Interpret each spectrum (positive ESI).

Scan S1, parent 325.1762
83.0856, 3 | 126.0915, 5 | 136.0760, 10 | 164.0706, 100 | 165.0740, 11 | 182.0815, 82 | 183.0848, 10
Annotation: Best ion formula, uncertain: C16H25N2O5+. Another ion of the same compound would help confirm this. Retention 2.9 min.
Assigned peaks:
126.0915 C7H12NO+
136.0760 C8H10NO+
164.0706 C9H10NO2+
182.0815 C9H12NO3+

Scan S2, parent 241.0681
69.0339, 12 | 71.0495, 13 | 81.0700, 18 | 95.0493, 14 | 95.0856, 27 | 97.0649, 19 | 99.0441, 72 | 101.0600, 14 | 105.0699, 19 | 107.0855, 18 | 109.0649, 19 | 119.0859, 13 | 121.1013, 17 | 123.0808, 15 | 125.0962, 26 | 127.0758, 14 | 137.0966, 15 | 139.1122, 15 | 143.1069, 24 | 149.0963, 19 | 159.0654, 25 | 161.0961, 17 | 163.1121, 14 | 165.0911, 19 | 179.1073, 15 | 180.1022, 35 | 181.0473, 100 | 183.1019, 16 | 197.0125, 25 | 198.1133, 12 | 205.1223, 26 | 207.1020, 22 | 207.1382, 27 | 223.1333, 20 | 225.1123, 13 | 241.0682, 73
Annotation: Best ion formula, uncertain: C9H14NaO6+. Retention 2.9 min.
Assigned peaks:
69.0339 C4H5O+
71.0495 C4H7O+
81.0700 C6H9+
95.0493 C6H7O+
95.0856 C7H11+
97.0649 C6H9O+
99.0441 C5H7O2+
101.0600 C5H9O2+
105.0699 C8H9+
109.0649 C7H9O+
123.0808 C8H11O+
127.0758 C7H11O2+
159.0654 C7H11O4+ (loss of C2H3NaO2)
181.0473 C7H10NaO4+ (loss of C2H4O2)
241.0682 C9H14NaO6+ precursor

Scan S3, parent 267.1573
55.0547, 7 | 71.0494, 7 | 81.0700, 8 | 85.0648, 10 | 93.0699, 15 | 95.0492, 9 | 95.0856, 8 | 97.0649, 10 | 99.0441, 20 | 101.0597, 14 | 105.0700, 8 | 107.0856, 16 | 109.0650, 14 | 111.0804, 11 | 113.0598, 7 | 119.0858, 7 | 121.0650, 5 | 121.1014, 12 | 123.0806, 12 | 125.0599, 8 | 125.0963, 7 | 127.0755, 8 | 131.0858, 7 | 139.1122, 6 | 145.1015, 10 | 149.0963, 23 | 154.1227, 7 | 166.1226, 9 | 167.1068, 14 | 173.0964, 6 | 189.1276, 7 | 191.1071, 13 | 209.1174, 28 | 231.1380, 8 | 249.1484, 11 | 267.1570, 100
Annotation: Best ion formula, uncertain: C13H24NaO4+. This scan alone may not settle the call. Retention 2.9 min.
Assigned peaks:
55.0547 C4H7+
71.0494 C4H7O+
81.0700 C6H9+
85.0648 C5H9O+
93.0699 C7H9+
95.0492 C6H7O+
95.0856 C7H11+
97.0649 C6H9O+
99.0441 C5H7O2+
101.0597 C5H9O2+
105.0700 C8H9+
107.0856 C8H11+
109.0650 C7H9O+
111.0804 C7H11O+
113.0598 C6H9O2+
119.0858 C9H11+
121.0650 C8H9O+
121.1014 C9H13+
123.0806 C8H11O+
125.0599 C7H9O2+
125.0963 C8H13O+
127.0755 C7H11O2+
131.0858 C10H11+
139.1122 C9H15O+
145.1015 C11H13+
149.0963 C10H13O+
167.1068 C10H15O2+
189.1276 C13H17O+ (loss of H7NaO3)
267.1570 C13H24NaO4+ precursor

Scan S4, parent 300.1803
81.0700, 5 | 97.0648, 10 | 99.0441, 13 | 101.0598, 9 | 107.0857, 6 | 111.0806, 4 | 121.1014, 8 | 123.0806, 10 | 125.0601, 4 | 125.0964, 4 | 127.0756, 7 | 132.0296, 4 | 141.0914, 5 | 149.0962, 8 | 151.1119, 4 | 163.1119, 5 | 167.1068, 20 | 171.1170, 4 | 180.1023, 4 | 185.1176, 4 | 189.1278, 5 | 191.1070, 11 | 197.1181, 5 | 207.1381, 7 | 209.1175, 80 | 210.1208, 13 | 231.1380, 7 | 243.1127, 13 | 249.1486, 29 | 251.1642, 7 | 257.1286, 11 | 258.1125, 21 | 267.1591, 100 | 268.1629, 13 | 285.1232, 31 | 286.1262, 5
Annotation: Ion C15H26NO5+, likely [M+NH4]+ of C15H22O5; structure open. Retention 3.0 min.

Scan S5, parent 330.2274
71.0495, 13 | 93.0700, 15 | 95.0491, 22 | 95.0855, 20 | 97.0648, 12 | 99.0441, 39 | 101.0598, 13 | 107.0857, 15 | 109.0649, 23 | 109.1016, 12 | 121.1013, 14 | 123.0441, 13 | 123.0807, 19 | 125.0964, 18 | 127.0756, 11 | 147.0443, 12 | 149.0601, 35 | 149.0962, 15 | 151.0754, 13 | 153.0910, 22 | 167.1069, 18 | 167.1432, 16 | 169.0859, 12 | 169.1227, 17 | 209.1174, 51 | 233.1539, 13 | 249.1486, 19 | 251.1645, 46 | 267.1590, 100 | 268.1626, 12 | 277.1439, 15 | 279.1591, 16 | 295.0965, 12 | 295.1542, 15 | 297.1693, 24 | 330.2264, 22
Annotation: Ion C17H32NO5+, likely [M+NH4]+ of C17H28O5; structure open. Retention 3.0 min.
Assigned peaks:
71.0495 C4H7O+
93.0700 C7H9+
95.0491 C6H7O+
95.0855 C7H11+
97.0648 C6H9O+
99.0441 C5H7O2+
101.0598 C5H9O2+
107.0857 C8H11+
109.0649 C7H9O+
109.1016 C8H13+
121.1013 C9H13+
123.0441 C7H7O2+
123.0807 C8H11O+
125.0964 C8H13O+
127.0756 C7H11O2+
147.0443 C9H7O2+
149.0601 C9H9O2+
149.0962 C10H13O+
151.0754 C9H11O2+
153.0910 C9H13O2+
167.1069 C10H15O2+
167.1432 C11H19O+
169.0859 C9H13O3+
169.1227 C10H17O2+
233.1539 C15H21O2+ (loss of C2H11NO3)
249.1486 C15H21O3+ (loss of C2H11NO2)
251.1645 C15H23O3+ (loss of C2H9NO2)
267.1590 C15H23O4+ (loss of C2H9NO)
330.2264 C17H32NO5+ precursor

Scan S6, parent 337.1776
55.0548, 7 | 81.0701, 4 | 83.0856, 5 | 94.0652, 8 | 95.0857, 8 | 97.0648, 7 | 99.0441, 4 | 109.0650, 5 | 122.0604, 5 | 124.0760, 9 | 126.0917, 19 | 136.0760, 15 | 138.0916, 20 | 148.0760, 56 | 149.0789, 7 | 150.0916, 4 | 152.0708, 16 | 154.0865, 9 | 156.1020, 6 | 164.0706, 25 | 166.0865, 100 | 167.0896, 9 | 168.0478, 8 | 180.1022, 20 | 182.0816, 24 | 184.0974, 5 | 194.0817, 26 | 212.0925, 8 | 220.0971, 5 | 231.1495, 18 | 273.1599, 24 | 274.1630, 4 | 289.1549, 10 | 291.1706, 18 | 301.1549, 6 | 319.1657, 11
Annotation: Ion C17H25N2O5+, likely [M+H]+ of C17H24N2O5; structure open. Retention 3.0 min.
Assigned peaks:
55.0548 C4H7+
81.0701 C6H9+
83.0856 C6H11+
94.0652 C6H8N+
95.0857 C7H11+
97.0648 C6H9O+
99.0441 C5H7O2+
109.0650 C7H9O+
122.0604 C7H8NO+
124.0760 C7H10NO+
126.0917 C7H12NO+
136.0760 C8H10NO+
138.0916 C8H12NO+
148.0760 C9H10NO+
150.0916 C9H12NO+
152.0708 C8H10NO2+
154.0865 C8H12NO2+
156.1020 C8H14NO2+
164.0706 C9H10NO2+
166.0865 C9H12NO2+
180.1022 C10H14NO2+
182.0816 C9H12NO3+
184.0974 C9H14NO3+
194.0817 C10H12NO3+
212.0925 C10H14NO4+
220.0971 C12H14NO3+
231.1495 C14H19N2O+
273.1599 C16H21N2O2+ (loss of CH2O2 + H2O)
289.1549 C16H21N2O3+ (loss of CH4O2)
291.1706 C16H23N2O3+ (loss of CH2O2)
301.1549 C17H21N2O3+ (loss of 2 H2O)
319.1657 C17H23N2O4+ (loss of H2O)

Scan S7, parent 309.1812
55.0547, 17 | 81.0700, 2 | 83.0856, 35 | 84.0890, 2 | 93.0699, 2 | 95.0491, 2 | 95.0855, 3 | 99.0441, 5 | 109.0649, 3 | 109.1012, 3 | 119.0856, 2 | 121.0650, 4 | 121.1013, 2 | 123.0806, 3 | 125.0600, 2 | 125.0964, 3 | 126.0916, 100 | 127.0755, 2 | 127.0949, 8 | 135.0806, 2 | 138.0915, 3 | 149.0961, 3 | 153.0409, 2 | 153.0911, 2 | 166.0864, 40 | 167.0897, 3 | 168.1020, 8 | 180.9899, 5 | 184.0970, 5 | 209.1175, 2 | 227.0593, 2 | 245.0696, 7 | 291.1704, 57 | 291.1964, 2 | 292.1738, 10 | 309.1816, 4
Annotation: Best ion formula, uncertain: C16H25N2O4+. This scan alone may not settle the call. Retention 3.0 min.
Assigned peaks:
55.0547 C4H7+
83.0856 C6H11+
99.0441 C5H7O2+
121.0650 C8H9O+
126.0916 C7H12NO+
166.0864 C9H12NO2+
168.1020 C9H14NO2+
184.0970 C9H14NO3+
291.1704 C16H23N2O3+ (loss of H2O)
309.1816 C16H25N2O4+ precursor

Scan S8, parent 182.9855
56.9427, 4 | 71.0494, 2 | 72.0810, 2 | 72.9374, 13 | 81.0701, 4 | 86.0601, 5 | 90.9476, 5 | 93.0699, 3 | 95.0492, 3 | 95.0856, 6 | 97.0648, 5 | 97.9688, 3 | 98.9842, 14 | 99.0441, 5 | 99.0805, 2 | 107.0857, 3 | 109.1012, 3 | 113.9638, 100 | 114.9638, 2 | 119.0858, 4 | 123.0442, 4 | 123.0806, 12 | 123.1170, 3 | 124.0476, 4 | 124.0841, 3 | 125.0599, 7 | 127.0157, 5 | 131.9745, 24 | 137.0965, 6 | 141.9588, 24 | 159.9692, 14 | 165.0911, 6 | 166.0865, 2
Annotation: Reads as iron adduct ion (FeC5H7N2O2+). Retention 3.0 min.

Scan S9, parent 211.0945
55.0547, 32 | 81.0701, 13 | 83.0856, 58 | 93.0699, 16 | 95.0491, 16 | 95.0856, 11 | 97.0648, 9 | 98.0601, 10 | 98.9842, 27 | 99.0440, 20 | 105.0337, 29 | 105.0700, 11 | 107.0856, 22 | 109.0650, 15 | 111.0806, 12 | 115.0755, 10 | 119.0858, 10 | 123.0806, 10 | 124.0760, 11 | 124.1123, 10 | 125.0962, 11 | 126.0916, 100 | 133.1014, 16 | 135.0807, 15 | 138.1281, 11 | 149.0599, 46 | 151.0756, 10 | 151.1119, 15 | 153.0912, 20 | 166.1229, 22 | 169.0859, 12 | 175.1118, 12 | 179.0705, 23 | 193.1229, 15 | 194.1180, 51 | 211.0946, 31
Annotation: Best ion formula, uncertain: C9H16NaO4+. This scan alone may not settle the call. Retention 3.1 min.
Assigned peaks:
55.0547 C4H7+
81.0701 C6H9+
83.0856 C6H11+
93.0699 C7H9+
95.0491 C6H7O+
95.0856 C7H11+
97.0648 C6H9O+
99.0440 C5H7O2+
105.0337 C7H5O+
105.0700 C8H9+
107.0856 C8H11+
109.0650 C7H9O+
111.0806 C7H11O+
115.0755 C6H11O2+ (loss of C3H5NaO2)
119.0858 C9H11+ (loss of H5NaO4)
123.0806 C8H11O+ (loss of CH5NaO3)
125.0962 C8H13O+ (loss of CH3NaO3)
135.0807 C9H11O+ (loss of H5NaO3)
151.0756 C9H11O2+ (loss of H5NaO2)
153.0912 C9H13O2+ (loss of H3NaO2)
169.0859 C9H13O3+ (loss of H3NaO)
211.0946 C9H16NaO4+ precursor

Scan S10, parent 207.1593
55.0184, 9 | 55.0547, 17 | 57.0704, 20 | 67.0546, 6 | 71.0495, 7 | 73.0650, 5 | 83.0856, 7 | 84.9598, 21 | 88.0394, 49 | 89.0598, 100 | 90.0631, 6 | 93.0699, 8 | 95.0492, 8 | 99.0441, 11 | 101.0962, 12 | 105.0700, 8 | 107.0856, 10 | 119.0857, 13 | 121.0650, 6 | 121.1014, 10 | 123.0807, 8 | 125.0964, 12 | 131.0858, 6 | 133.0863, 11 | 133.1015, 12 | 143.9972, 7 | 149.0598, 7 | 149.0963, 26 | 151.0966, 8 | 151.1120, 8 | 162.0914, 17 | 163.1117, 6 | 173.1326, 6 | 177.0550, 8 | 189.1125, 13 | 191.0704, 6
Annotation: [M+H]+ of C10H22O4; probably Triethylene glycol monobutyl ether, CCCCOCCOCCOCCO or a near isomer. Class: Organooxygen compounds. Retention 3.1 min.
Assigned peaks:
55.0184 C3H3O+
55.0547 C4H7+
57.0704 C4H9+
67.0546 C5H7+
71.0495 C4H7O+
73.0650 C4H9O+
83.0856 C6H11+
89.0598 C4H9O2+
93.0699 C7H9+
95.0492 C6H7O+
99.0441 C5H7O2+
101.0962 C6H13O+
105.0700 C8H9+
107.0856 C8H11+
119.0857 C9H11+ (loss of CH12O4)
121.1014 C9H13+ (loss of CH10O4)
123.0807 C8H11O+ (loss of C2H12O3)
125.0964 C8H13O+ (loss of C2H10O3)
133.0863 C6H13O3+ (loss of C4H10O)
151.0966 C6H15O4+ (loss of C4H8)
Chance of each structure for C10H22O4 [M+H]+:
Triethylene glycol monobutyl ether, CCCCOCCOCCOCCO: 49%
other: 51%

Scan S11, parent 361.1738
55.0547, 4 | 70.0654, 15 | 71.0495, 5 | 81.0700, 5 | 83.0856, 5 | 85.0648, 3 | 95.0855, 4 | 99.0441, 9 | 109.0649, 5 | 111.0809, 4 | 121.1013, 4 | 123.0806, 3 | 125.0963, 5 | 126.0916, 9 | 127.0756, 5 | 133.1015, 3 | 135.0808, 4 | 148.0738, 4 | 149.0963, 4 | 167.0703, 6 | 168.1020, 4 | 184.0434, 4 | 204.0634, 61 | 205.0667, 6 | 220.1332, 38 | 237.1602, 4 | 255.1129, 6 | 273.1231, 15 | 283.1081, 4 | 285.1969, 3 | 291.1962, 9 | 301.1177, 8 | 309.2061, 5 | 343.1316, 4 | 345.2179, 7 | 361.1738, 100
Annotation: Small ions: 149.0963 C10H13O+, 135.0808 C9H11O+, 133.1015 C10H13+, 127.0756 C7H11O2+, 126.0916 C7H12NO+, 125.0963 C8H13O+, 123.0806 C8H11O+, 121.1013 C9H13+, 111.0809 C7H11O+, 109.0649 C7H9O+, 99.0441 C5H7O2+, 95.0855 C7H11+, 85.0648 C5H9O+, 83.0856 C6H11+, 81.0700 C6H9+, 71.0495 C4H7O+, 70.0654 C4H8N+, 55.0547 C4H7+. Possible markers: 70.0654 (proline immonium). Candidate ion formulas, none certain: C17H26N2NaO5+ (score 0.09, explains 78%). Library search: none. Retention 3.1 min.

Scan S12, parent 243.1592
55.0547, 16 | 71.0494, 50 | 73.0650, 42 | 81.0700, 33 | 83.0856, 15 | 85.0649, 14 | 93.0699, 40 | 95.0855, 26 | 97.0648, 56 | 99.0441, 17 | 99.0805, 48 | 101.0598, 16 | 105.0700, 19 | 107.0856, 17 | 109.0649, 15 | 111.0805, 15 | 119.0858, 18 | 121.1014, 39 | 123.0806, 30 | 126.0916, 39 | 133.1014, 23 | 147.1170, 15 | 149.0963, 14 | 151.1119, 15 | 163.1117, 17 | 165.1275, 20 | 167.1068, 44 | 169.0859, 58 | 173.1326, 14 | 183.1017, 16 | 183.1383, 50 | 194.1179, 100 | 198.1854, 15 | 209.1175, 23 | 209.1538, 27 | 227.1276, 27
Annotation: Ion C13H23O4+, likely [M+H]+ of C13H22O4; structure open. Retention 3.1 min.
Assigned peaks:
55.0547 C4H7+
71.0494 C4H7O+
73.0650 C4H9O+
81.0700 C6H9+
83.0856 C6H11+
85.0649 C5H9O+
93.0699 C7H9+
95.0855 C7H11+
97.0648 C6H9O+
99.0441 C5H7O2+
99.0805 C6H11O+
101.0598 C5H9O2+
105.0700 C8H9+
107.0856 C8H11+
109.0649 C7H9O+
111.0805 C7H11O+
119.0858 C9H11+
121.1014 C9H13+
123.0806 C8H11O+
133.1014 C10H13+
147.1170 C11H15+ (loss of C2H8O4)
149.0963 C10H13O+ (loss of C3H10O3)
151.1119 C10H15O+ (loss of C3H8O3)
163.1117 C11H15O+ (loss of C2H8O3)
165.1275 C11H17O+ (loss of C2H6O3)
167.1068 C10H15O2+ (loss of C3H8O2)
169.0859 C9H13O3+ (loss of C4H10O)
183.1017 C10H15O3+ (loss of C3H8O)
183.1383 C11H19O2+ (loss of C2H4O2)
209.1175 C12H17O3+ (loss of CH6O)
227.1276 C12H19O4+ (loss of CH4)

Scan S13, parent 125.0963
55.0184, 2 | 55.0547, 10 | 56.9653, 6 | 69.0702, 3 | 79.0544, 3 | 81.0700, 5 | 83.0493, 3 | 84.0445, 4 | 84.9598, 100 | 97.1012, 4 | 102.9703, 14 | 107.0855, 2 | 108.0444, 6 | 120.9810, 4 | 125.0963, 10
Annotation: Best ion formula, uncertain: C8H13O+. May be an in-source fragment. Much of the strong signal is not assigned to this ion. Retention 3.1 min.

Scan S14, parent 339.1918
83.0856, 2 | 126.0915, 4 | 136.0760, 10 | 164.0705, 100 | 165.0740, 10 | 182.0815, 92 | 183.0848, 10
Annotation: Best ion formula, uncertain: C17H27N2O5+. Another ion of the same compound would help confirm this. Retention 3.1 min.
Assigned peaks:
126.0915 C7H12NO+
136.0760 C8H10NO+
164.0705 C9H10NO2+
182.0815 C9H12NO3+

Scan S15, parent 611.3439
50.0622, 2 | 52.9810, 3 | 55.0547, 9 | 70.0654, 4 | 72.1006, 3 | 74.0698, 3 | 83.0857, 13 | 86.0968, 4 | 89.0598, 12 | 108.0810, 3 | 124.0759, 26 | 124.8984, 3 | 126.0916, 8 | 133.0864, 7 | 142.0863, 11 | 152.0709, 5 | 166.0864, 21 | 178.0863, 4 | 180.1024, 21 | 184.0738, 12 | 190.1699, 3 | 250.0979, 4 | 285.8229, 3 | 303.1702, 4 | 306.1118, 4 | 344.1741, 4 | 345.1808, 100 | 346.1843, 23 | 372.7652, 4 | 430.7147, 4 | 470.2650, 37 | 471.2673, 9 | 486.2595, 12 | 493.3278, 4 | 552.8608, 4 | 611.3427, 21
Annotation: Ion C33H47N4O7+, likely [M+H]+ of C33H46N4O7; structure open. Class: Tetrapyrroles and derivatives. Retention 3.1 min.
Assigned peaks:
55.0547 C4H7+
70.0654 C4H8N+
83.0857 C6H11+
124.0759 C7H10NO+
126.0916 C7H12NO+
142.0863 C7H12NO2+
152.0709 C8H10NO2+
166.0864 C9H12NO2+
180.1024 C10H14NO2+
345.1808 C19H25N2O4+
470.2650 C26H36N3O5+
486.2595 C26H36N3O6+
611.3427 C33H47N4O7+ precursor
Chance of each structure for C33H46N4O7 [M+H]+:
CCC1C(C=C2NC(Cc3[nH]c(CC4NC(=O)C(C(C)O)=C4C)c(C)c3CCC(=O)O)=C(CCC(=O)O)C2C)NC(=O)C1C: 9%
CCC1C(CC2=NC(Cc3[nH]c(CC4NC(=O)C(CCO)=C4C)c(C)c3CCC(=O)O)C(CCC(=O)O)=C2C)NC(=O)C1C (in silico): 7%
CCC1=C(C)C(Cc2[nH]c(Cc3[nH]c(CC4NC(=O)C(C)C4CCO)c(C)c3CCC(=O)O)c(CCC(=O)O)c2C)NC1=O (in silico): 4%
other: 80%
